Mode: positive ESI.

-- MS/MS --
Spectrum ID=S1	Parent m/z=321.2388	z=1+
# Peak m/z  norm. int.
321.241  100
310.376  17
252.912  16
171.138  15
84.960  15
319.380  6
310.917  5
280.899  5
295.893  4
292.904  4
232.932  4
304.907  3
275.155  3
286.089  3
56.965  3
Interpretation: Ion formula C18H34NaO3+; adduct and structure open. This ion alone may not settle the call. tR 47 s.

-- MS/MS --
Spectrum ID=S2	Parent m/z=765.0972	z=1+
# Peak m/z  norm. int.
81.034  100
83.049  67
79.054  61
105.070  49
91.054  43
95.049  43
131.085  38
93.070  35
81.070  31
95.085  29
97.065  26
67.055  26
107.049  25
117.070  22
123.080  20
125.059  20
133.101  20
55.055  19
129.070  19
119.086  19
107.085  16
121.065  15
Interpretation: By mass alone: 133.101 C10H13+, 131.085 C10H11+, 129.070 C10H9+, 123.080 C8H11O+, 119.086 C9H11+, 117.070 C9H9+, 107.085 C8H11+, 107.049 C7H7O+, 105.070 C8H9+, 97.065 C6H9O+, 95.085 C7H11+, 95.049 C6H7O+, 93.070 C7H9+, 91.054 C7H7+, 83.049 C5H7O+, 81.070 C6H9+, 81.034 C5H5O+, 79.054 C6H7+, 67.055 C5H7+, 55.055 C4H7+. Formula: undetermined. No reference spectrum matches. tR 123 s.

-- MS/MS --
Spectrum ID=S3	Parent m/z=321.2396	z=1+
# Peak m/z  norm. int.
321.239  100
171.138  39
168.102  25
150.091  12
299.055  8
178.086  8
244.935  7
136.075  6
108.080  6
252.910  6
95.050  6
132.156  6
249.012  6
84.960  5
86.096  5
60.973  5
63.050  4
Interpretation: By mass alone: 108.080 C7H10N+, 95.050 C6H7O+, 86.096 C5H12N+. Formula: undetermined. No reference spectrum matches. tR 126 s.

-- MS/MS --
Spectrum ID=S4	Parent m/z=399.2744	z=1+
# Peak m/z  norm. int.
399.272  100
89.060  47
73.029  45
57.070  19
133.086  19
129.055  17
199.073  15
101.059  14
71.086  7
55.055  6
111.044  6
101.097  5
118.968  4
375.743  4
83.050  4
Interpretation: Ion formula probably C22H39O6+. A better scan would help confirm this. (p = 0.64). tR 142 s.
Peak formulas, by exact mass: 399.272 = C22H39O6+ (precursor); 129.055 = C6H9O3+; 111.044 = C6H7O2+; 101.097 = C6H13O+; 101.059 = C5H9O2+; 83.050 = C5H7O+; 73.029 = C3H5O2+; 71.086 = C5H11+; 57.070 = C4H9+; 55.055 = C4H7+

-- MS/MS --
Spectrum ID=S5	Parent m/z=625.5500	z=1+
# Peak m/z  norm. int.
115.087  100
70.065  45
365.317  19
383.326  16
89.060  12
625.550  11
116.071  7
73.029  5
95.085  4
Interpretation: Ion C37H73N2O5+, likely [M+H]+ of C37H72N2O5; structure open. Class: Carboxylic acids and derivatives. (p = 0.98). tR 147 s.
Peak formulas, by exact mass: 625.550 = C37H73N2O5+ (precursor); 383.326 = C22H43N2O3+; 365.317 = C22H41N2O2+; 116.071 = C5H10NO2+; 115.087 = C5H11N2O+; 95.085 = C7H11+; 73.029 = C3H5O2+; 70.065 = C4H8N+
Candidates for C37H72N2O5 [M+H]+, with the chance of each: Ornithine-containing lipid, CC(C)CCCCCCCCCCCC(=O)OC(CCCCCCCCCCCC(C)C)CC(=O)NC(CCCN)C(=O)O: 19%; CCCCCCCCCCCCCCC(CC(=O)NC(CCCN)C(=O)O)OC(=O)CCCCCCCCCCCC(C)C (in silico): 5%; other: 76%

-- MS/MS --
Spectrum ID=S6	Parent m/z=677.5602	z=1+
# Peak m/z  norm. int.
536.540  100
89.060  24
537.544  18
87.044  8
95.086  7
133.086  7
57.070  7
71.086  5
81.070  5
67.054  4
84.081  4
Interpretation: Probably PE-Cer 35:0;O2, C37H77N2O6P, as [M+H]+. (p = 0.89). tR 150 s.
Peak formulas, by exact mass: 536.540 = C35H70NO2+; 95.086 = C7H11+; 87.044 = C4H7O2+; 84.081 = C5H10N+; 81.070 = C6H9+; 71.086 = C5H11+; 67.054 = C5H7+; 57.070 = C4H9+

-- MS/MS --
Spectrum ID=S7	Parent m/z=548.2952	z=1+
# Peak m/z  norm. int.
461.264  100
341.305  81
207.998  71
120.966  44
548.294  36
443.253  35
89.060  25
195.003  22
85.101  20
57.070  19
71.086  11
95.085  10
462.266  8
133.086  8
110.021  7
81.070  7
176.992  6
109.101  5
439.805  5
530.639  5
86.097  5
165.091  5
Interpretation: A weak lead: LPS 18:0, C24H48NO9P, [M+Na]+. (p = 0.61). tR 152 s.
Peak formulas, by exact mass: 548.294 = C24H48NNaO9P+ (precursor); 461.264 = C21H43NaO7P+ loss of C3H5NO2; 443.253 = C21H41NaO6P+; 341.305 = C21H41O3+; 207.998 = C3H8NNaO6P+; 195.003 = C3H9NaO6P+; 176.992 = C3H7NaO5P+; 165.091 = C10H13O2+; 133.086 = C6H13O3+; 110.021 = C3H5NNaO2+; 109.101 = C8H13+; 95.085 = C7H11+; 89.060 = C4H9O2+; 86.097 = C5H12N+; 85.101 = C6H13+; 81.070 = C6H9+; 71.086 = C5H11+; 57.070 = C4H9+

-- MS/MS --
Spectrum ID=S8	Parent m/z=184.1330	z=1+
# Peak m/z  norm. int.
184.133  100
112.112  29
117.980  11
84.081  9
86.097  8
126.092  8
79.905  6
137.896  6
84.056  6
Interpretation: Ion C10H18NO2+, likely [M+H]+ of C10H17NO2; structure open. (p = 0.83). tR 183 s.
Peak formulas, by exact mass: 184.133 = C10H18NO2+ (precursor); 126.092 = C7H12NO+ loss of C3H6O; 112.112 = C7H14N+ loss of C3H4O2; 86.097 = C5H12N+ loss of C5H6O2; 84.081 = C5H10N+
Candidates for C10H17NO2 [M+H]+, with the chance of each: 2,8-dimethyl-1-oxa-8-azaspiro[4.5]decan-3-one, CC1OC2(CCN(C)CC2)CC1=O: 30%; other: 70%

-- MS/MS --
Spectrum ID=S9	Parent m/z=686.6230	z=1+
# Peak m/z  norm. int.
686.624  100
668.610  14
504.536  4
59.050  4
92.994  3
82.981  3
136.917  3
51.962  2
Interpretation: Reads as inorganic or metal-containing ion. (p = 0.65). tR 192 s.

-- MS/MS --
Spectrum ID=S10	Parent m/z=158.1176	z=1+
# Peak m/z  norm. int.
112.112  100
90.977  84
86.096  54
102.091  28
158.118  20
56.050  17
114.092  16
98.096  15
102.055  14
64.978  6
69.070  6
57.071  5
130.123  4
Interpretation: Ion C8H16NO2+, likely [M+H]+ of C8H15NO2; structure open. Class: Carboxylic acids and derivatives. (p = 0.90). tR 221 s.
Peak formulas, by exact mass: 158.118 = C8H16NO2+ (precursor); 130.123 = C7H16NO+ loss of CO; 114.092 = C6H12NO+ loss of C2H4O; 112.112 = C7H14N+ loss of CH2O2; 102.091 = C5H12NO+ loss of C3H4O; 102.055 = C4H8NO2+ loss of C4H8; 98.096 = C6H12N+ loss of C2H4O2; 86.096 = C5H12N+ loss of C3H4O2; 69.070 = C5H9+ loss of C3H7NO2; 57.071 = C4H9+; 56.050 = C3H6N+
Candidates for C8H15NO2 [M+H]+, with the chance of each: 2-(ethenylamino)-4-methylpentanoic acid, C=CNC(CC(C)C)C(=O)O: 7%; 2-methyl-4-(2-methylpropyl)-1,3-oxazolidin-5-one, CC(C)CC1NC(C)OC1=O: 7%; other: 86%

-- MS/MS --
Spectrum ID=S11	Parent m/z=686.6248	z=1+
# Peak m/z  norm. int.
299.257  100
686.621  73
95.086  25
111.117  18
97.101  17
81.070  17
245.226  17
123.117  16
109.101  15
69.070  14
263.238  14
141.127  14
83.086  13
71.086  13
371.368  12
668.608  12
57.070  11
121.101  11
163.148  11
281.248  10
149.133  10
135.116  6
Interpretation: By mass alone: 163.148 C12H19+, 149.133 C11H17+, 141.127 C9H17O+, 135.116 C10H15+, 123.117 C9H15+, 121.101 C9H13+, 111.117 C8H15+, 109.101 C8H13+, 97.101 C7H13+, 95.086 C7H11+, 83.086 C6H11+, 81.070 C6H9+, 71.086 C5H11+, 69.070 C5H9+, 57.070 C4H9+. Formula: undetermined. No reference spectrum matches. tR 299 s.

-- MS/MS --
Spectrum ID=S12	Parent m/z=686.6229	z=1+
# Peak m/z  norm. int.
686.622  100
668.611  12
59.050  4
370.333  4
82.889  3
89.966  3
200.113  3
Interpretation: Losses from the precursor: H2O to 668.611. By mass alone: 59.050 C3H7O+. Formula: undetermined. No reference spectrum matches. tR 329 s.

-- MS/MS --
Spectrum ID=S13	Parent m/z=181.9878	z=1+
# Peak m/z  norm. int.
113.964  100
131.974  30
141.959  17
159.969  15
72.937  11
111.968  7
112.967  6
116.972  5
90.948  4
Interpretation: Reads as inorganic or metal-containing ion. (p = 0.80). tR 381 s.

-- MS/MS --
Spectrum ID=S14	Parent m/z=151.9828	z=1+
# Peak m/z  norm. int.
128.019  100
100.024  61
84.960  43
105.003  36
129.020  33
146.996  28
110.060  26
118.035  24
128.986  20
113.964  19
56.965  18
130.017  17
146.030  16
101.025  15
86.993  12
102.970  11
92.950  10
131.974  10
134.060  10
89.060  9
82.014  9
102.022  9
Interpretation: Formula: undetermined. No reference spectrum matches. tR 534 s.

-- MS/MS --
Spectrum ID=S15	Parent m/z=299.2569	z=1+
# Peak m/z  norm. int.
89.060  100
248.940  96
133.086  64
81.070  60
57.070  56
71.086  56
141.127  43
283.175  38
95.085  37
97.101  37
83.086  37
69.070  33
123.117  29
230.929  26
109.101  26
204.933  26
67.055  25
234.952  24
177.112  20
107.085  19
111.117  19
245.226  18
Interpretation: Ion C18H35O3+, likely [M+H]+ of C18H34O3; structure open. (p = 0.80). tR 562 s.
Peak formulas, by exact mass: 245.226 = C18H29+ loss of 3 H2O; 141.127 = C9H17O+; 123.117 = C9H15+; 111.117 = C8H15+; 109.101 = C8H13+; 107.085 = C8H11+; 97.101 = C7H13+; 95.085 = C7H11+; 83.086 = C6H11+; 81.070 = C6H9+; 71.086 = C5H11+; 69.070 = C5H9+; 67.055 = C5H7+; 57.070 = C4H9+

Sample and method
Mass spectrometer: Q Exactive
Study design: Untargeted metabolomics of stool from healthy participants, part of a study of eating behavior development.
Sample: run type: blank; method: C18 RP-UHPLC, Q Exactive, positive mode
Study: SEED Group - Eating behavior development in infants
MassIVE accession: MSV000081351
